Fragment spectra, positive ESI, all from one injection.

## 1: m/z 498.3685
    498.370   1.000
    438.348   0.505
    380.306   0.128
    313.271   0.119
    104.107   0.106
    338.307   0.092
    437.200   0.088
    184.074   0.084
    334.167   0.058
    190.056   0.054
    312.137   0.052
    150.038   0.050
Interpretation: Precursor loses C2H4O2 to 438.348. Fragments with one fitting formula: 104.107 C5H14NO+. Possible markers: 104.107 (choline). Formula: undetermined. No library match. Eluted at 311 s.

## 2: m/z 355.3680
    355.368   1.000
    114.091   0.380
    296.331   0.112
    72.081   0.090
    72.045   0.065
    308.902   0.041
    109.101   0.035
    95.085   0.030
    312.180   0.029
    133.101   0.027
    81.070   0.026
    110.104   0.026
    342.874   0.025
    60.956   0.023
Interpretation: [M+H]+ of C22H46N2O; probably CCCCCCCCCCCCCCCCNCCCCNC(C)=O or a near isomer. Class: Carboximidic acids and derivatives. Eluted at 320 s.
Fragment ions: m/z 355.368 C22H47N2O+ precursor | m/z 296.331 C20H42N+ (loss of C2H5NO) | m/z 133.101 C10H13+ | m/z 114.091 C6H12NO+ | m/z 109.101 C8H13+ | m/z 95.085 C7H11+ | m/z 81.070 C6H9+ | m/z 72.081 C4H10N+ | m/z 72.045 C3H6NO+
Possible structures for C22H46N2O [M+H]+ (probability): CCCCCCCCCCCCCCCCNCCCCNC(C)=O (0.78) | not listed (0.22)

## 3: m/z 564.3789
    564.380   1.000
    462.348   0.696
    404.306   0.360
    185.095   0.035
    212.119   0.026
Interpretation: Tentative composition C34H50N3O4+. Eluted at 322 s.
Fragment ions: m/z 564.380 C34H50N3O4+ precursor | m/z 462.348 C30H44N3O+ | m/z 404.306 C27H38N3+

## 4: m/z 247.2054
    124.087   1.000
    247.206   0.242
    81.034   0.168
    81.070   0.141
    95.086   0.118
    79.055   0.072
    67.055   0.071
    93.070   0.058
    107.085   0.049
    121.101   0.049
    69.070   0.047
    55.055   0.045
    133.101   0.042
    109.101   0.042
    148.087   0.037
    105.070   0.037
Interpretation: Ion formula C17H27O+; adduct and structure open. Eluted at 325 s.

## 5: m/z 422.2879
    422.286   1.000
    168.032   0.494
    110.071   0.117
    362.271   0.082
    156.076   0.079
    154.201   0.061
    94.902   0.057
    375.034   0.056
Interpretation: Fragments with one fitting formula: 156.076 C6H10N3O2+, 110.071 C5H8N3+. Possible markers: 110.071 (histidine immonium). Formula: undetermined. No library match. Eluted at 325 s.

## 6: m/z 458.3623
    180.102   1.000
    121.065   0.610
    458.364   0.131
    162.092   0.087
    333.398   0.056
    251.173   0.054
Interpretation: Ranked ion formulas (unconfirmed): C29H48NO3+ 0.85. Top candidate: [M+H]+ of C29H47NO3. If C29H48NO3+: assigned ions: 180.102 C10H14NO2+, 162.092 C10H12NO+, 121.065 C8H9O+. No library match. Eluted at 326 s.

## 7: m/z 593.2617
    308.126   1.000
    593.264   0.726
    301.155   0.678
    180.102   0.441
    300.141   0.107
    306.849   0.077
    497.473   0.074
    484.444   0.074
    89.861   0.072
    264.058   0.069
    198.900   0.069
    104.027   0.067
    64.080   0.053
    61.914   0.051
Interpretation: Tentative composition C34H38N2NaO6+. Eluted at 328 s.
Fragment ions: m/z 593.264 C34H38N2NaO6+ precursor | m/z 308.126 C17H19NNaO3+ | m/z 300.141 C12H23NNaO6+ | m/z 180.102 C10H14NO2+

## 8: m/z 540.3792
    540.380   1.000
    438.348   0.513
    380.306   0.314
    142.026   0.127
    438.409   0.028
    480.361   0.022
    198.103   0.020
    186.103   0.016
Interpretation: Ranked ion formulas (unconfirmed): C32H50N3O4+ 0.47. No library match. Eluted at 331 s.

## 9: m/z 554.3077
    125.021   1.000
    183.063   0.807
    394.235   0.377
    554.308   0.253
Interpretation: Tentative composition C30H45NNaO7+. This ion alone may not settle the call. Eluted at 332 s.
Fragment ions: m/z 554.308 C30H45NNaO7+ precursor | m/z 394.235 C23H33NNaO3+ | m/z 183.063 C7H12NaO4+ | m/z 125.021 C4H6NaO3+

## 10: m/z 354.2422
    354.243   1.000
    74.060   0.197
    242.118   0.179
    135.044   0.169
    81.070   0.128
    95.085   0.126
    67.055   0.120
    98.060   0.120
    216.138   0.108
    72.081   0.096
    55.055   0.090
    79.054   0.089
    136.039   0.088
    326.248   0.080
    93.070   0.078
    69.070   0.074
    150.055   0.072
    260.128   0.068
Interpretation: Tentative composition C23H32NO2+. Eluted at 332 s.
Fragment ions: m/z 354.243 C23H32NO2+ precursor | m/z 326.248 C22H32NO+ (loss of CO) | m/z 242.118 C15H16NO2+ | m/z 216.138 C14H18NO+ | m/z 150.055 C8H8NO2+ | m/z 136.039 C7H6NO2+ | m/z 135.044 C8H7O2+ | m/z 98.060 C5H8NO+ | m/z 95.085 C7H11+ | m/z 93.070 C7H9+ | m/z 81.070 C6H9+ | m/z 79.054 C6H7+ | m/z 74.060 C3H8NO+ | m/z 72.081 C4H10N+ | m/z 69.070 C5H9+ | m/z 67.055 C5H7+ | m/z 55.055 C4H7+

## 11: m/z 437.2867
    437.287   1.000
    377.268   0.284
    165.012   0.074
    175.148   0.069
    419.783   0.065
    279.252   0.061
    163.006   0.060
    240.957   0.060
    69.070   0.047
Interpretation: Tentative composition C23H42NaO6+. Eluted at 335 s.
Fragment ions: m/z 437.287 C23H42NaO6+ precursor | m/z 377.268 C23H37O4+ (loss of H5NaO2) | m/z 175.148 C13H19+ | m/z 69.070 C5H9+

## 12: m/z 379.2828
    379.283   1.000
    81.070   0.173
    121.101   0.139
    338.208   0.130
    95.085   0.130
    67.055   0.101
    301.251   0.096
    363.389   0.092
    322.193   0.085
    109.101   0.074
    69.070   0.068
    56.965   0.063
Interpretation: Tentative composition C23H39O4+. A better scan would help confirm this. Eluted at 335 s.
Fragment ions: m/z 379.283 C23H39O4+ precursor | m/z 121.101 C9H13+ | m/z 109.101 C8H13+ | m/z 95.085 C7H11+ | m/z 81.070 C6H9+ | m/z 69.070 C5H9+ | m/z 67.055 C5H7+
Possible structures for C23H38O4 [M+H]+ (probability): Persenone A, CCCCCC=CCC=CCCCCCC=CC(=O)CC(O)COC(C)=O (0.11) | not listed (0.89)

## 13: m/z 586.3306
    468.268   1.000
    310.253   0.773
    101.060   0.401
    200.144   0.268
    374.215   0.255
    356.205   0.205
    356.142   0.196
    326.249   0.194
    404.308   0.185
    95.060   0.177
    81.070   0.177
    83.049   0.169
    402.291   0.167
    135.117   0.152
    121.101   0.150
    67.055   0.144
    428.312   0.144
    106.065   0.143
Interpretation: Tentative composition C32H48N3O5S+. Eluted at 338 s.
Fragment ions: m/z 468.268 C27H38N3O2S+ | m/z 428.312 C22H42N3O5+ | m/z 402.291 C27H36N3+ | m/z 374.215 C22H32NO2S+ | m/z 356.205 C22H30NOS+ | m/z 356.142 C19H22N3O2S+ | m/z 326.249 C22H32NO+ | m/z 310.253 C22H32N+ | m/z 200.144 C14H18N+ | m/z 135.117 C10H15+ | m/z 121.101 C9H13+ | m/z 106.065 C7H8N+ | m/z 101.060 C5H9O2+ | m/z 95.060 C5H7N2+ | m/z 83.049 C5H7O+ | m/z 81.070 C6H9+ | m/z 67.055 C5H7+

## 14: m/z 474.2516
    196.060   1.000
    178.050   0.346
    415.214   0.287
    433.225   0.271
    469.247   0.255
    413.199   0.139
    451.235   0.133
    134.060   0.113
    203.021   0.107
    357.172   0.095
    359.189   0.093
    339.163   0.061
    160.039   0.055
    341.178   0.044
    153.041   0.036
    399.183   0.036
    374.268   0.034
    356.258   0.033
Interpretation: Ranked ion formulas (unconfirmed): C23H40NO7S+ 0.38. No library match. Eluted at 340 s.

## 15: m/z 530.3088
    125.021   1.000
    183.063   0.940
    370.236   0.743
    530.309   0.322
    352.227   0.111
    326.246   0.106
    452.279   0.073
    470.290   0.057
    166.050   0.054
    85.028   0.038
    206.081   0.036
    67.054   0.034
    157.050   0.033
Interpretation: Tentative composition C28H45NNaO7+. Eluted at 341 s.
Fragment ions: m/z 530.309 C28H45NNaO7+ precursor | m/z 470.290 C28H40NO5+ (loss of H5NaO2) | m/z 370.236 C21H33NNaO3+ | m/z 326.246 C20H33NNaO+ | m/z 183.063 C7H12NaO4+ | m/z 166.050 C8H8NO3+ | m/z 125.021 C4H6NaO3+

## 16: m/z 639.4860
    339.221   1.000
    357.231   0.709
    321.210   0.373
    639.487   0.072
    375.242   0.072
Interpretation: Ranked ion formulas (unconfirmed): C36H68N2O5P+ 0.15. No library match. Eluted at 349 s.

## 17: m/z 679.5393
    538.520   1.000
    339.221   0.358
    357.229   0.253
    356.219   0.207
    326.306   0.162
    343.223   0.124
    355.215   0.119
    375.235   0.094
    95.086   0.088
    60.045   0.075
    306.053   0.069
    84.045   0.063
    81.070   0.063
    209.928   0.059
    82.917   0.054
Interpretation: Precursor loses C2H8NO4P to 538.520. Fragments with one fitting formula: 95.086 C7H11+, 84.045 C4H6NO+, 81.070 C6H9+, 60.045 C2H6NO+. Formula: undetermined. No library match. Eluted at 357 s.

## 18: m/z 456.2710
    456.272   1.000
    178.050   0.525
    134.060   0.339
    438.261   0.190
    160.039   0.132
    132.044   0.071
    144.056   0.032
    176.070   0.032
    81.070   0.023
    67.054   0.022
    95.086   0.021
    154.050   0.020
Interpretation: Tentative composition C25H39NNaO5+. This ion alone may not settle the call. Eluted at 358 s.
Fragment ions: m/z 456.272 C25H39NNaO5+ precursor | m/z 438.261 C25H37NNaO4+ (loss of H2O) | m/z 178.050 C9H8NO3+ | m/z 176.070 C10H10NO2+ | m/z 160.039 C9H6NO2+ | m/z 134.060 C8H8NO+ | m/z 132.044 C8H6NO+ | m/z 81.070 C6H9+ | m/z 67.054 C5H7+

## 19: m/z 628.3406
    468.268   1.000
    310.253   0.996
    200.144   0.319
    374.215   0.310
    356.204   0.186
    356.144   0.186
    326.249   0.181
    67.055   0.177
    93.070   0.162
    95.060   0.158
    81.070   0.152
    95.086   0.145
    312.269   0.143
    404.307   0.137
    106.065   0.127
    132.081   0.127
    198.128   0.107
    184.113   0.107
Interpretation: Fragments with one fitting formula: 132.081 C9H10N+, 106.065 C7H8N+, 95.086 C7H11+, 95.060 C5H7N2+, 93.070 C7H9+, 81.070 C6H9+, 67.055 C5H7+. Formula: undetermined. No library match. Eluted at 360 s.

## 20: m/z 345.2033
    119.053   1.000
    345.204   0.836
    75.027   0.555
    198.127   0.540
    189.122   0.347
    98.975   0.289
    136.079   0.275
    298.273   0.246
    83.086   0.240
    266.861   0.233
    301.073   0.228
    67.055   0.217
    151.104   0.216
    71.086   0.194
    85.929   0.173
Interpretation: Fragments with one fitting formula: 83.086 C6H11+, 71.086 C5H11+, 67.055 C5H7+. Formula: undetermined. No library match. Eluted at 362 s.

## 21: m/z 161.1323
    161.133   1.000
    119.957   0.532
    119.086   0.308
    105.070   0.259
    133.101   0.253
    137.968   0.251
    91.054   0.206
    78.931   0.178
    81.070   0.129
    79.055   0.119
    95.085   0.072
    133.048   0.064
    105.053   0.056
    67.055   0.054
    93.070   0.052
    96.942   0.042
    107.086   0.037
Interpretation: Ion formula C12H17+; adduct and structure open. Eluted at 364 s.
Fragment ions: m/z 161.133 C12H17+ precursor | m/z 133.101 C10H13+ (loss of C2H4) | m/z 119.086 C9H11+ (loss of C3H6) | m/z 107.086 C8H11+ (loss of C4H6) | m/z 105.070 C8H9+ (loss of C4H8) | m/z 95.085 C7H11+ (loss of C5H6) | m/z 93.070 C7H9+ (loss of C5H8) | m/z 91.054 C7H7+ (loss of C5H10) | m/z 81.070 C6H9+ (loss of C6H8) | m/z 79.055 C6H7+ (loss of C6H10) | m/z 67.055 C5H7+ (loss of C7H10)
Possible structures for C12H18O [M+H-H2O]+ (probability): CC1(C)C2CC=C(C3(O)CC3)C1C2 (0.06) | 2-ethenyl-6-ethylidenebicyclo[2.2.2]octan-2-ol, C=CC1(O)CC2CCC1C(=CC)C2 (0.06) | not listed (0.88)

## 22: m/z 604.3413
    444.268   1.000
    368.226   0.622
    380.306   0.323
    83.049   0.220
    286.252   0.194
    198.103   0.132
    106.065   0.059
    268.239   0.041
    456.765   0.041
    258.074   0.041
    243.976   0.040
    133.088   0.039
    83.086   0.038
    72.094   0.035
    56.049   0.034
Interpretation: Fragments with one fitting formula: 106.065 C7H8N+, 83.049 C5H7O+. Ranked ion formulas (unconfirmed): C32H50N3O6S+ 0.26. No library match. Eluted at 371 s.

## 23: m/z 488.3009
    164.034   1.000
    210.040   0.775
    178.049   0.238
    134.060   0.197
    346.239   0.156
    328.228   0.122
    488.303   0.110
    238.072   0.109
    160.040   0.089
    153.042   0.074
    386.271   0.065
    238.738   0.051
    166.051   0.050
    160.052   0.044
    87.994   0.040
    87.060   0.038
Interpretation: Tentative composition C28H42NO6+. Eluted at 377 s.
Fragment ions: m/z 488.303 C28H42NO6+ precursor | m/z 346.239 C21H32NO3+ | m/z 328.228 C21H30NO2+ | m/z 238.072 C11H12NO5+ | m/z 210.040 C9H8NO5+ | m/z 178.049 C9H8NO3+ | m/z 166.051 C8H8NO3+ | m/z 164.034 C8H6NO3+ | m/z 160.040 C9H6NO2+ | m/z 134.060 C8H8NO+

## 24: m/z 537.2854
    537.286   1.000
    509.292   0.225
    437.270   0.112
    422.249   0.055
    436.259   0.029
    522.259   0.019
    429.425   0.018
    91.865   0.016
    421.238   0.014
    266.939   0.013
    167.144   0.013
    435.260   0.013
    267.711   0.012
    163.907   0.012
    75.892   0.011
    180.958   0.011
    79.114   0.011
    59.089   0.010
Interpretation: Tentative composition C33H37N4O3+. Class: Tetrapyrroles and derivatives. Eluted at 387 s.
Fragment ions: m/z 537.286 C33H37N4O3+ precursor | m/z 509.292 C32H37N4O2+ (loss of CO) | m/z 437.270 C29H33N4+ | m/z 422.249 C30H32NO+ | m/z 421.238 C28H29N4+ | m/z 167.144 C11H19O+
Possible structures for C33H36N4O3 [M+H]+ (probability): C=Cc1c(C)c2[nH]c1=CC1=NC(=Cc3[nH]c4c(c3C)C(=O)OC(=O)C4C3N=C(C=2)C(C)C3CCC)C(CC)=C1C (0.13) | C=Cc1c(C)c2cc3nc(c(C)c4nc(cc5[nH]c(cc1[nH]2)c(C)c5CC)C(C)=C4)C(CCC(=O)OC=O)C3C (0.10) | C=Cc1c2[nH]c(c1C)C=C1NC(=C3CC(=O)OC(=O)c4c3[nH]c(c4C)C=c3[nH]c(c(C)c3CC)=C2)C(CC)C1C (0.04) | not listed (0.73)

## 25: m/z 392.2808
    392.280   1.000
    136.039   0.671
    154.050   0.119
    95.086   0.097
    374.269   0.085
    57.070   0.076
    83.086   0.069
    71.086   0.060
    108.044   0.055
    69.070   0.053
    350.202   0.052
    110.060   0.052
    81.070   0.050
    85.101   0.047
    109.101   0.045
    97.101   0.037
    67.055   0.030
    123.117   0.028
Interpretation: [M+H]+ of C23H37NO4; a weak lead is 5-(hexadecanoylamino)-2-hydroxybenzoic acid, CCCCCCCCCCCCCCCC(=O)Nc1ccc(O)c(C(=O)O)c1 or something close to it. Class: Benzene and substituted derivatives. Eluted at 396 s.
Fragment ions: m/z 392.280 C23H38NO4+ precursor | m/z 374.269 C23H36NO3+ (loss of H2O) | m/z 154.050 C7H8NO3+ | m/z 136.039 C7H6NO2+ | m/z 123.117 C9H15+ | m/z 110.060 C6H8NO+ | m/z 109.101 C8H13+ | m/z 108.044 C6H6NO+ | m/z 97.101 C7H13+ | m/z 95.086 C7H11+ | m/z 85.101 C6H13+ | m/z 83.086 C6H11+ | m/z 81.070 C6H9+ | m/z 71.086 C5H11+ | m/z 69.070 C5H9+ | m/z 67.055 C5H7+ | m/z 57.070 C4H9+
Possible structures for C23H37NO4 [M+H]+ (probability): 5-(hexadecanoylamino)-2-hydroxybenzoic acid, CCCCCCCCCCCCCCCC(=O)Nc1ccc(O)c(C(=O)O)c1 (0.63) | not listed (0.37)

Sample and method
Source: Homo sapiens
Acquired on: Q Exactive
Study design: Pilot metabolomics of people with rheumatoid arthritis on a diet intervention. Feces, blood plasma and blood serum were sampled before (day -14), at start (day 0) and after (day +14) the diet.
Time: 14 days after diet start
Clinical group: rheumatoid arthritis
Treatment: Rox diet
Material: feces
Title: Pilot Data - Human Rheumatoid arthritis
